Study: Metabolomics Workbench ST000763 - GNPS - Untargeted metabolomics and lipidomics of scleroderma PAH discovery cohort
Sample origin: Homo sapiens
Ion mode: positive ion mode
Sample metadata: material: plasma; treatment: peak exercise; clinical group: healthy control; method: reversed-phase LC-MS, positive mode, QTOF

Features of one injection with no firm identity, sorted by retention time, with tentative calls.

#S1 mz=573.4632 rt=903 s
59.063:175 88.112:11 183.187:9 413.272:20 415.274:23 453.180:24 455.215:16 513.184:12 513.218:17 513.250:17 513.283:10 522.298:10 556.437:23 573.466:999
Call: Mass differences fit NH3 to 556.437. Low-mass fragments fit 88.112 C5H14N+.

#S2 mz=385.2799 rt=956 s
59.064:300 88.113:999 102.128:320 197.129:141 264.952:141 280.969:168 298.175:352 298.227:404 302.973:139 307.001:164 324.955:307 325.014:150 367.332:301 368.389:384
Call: Low-mass fragments fit 102.128 C6H16N+, 88.113 C5H14N+.

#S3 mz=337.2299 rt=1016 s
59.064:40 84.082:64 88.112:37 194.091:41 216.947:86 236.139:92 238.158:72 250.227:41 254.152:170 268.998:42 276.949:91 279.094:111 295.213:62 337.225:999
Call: Low-mass fragments fit 88.112 C5H14N+.

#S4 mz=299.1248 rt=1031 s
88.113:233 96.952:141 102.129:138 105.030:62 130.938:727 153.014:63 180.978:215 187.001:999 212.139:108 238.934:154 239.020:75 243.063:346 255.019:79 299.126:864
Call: Mass differences fit C4H8 to 243.063. Low-mass fragments fit 102.129 C6H16N+.

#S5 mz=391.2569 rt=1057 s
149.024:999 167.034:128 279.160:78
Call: Tentative formulas, best first: C22H35N2O4+, score 0.22.

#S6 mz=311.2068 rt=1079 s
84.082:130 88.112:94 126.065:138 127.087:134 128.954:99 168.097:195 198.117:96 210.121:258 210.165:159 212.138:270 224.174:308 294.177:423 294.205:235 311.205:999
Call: Low-mass fragments fit 127.087 C6H11N2O+, 88.112 C5H14N+, 84.082 C5H10N+. Possible markers: 84.082 (lysine or pipecolate immonium).

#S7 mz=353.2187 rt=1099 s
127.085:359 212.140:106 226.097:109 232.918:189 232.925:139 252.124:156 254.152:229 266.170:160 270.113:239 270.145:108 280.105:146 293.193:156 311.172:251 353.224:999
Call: Mass differences fit C3H6 to 311.172.
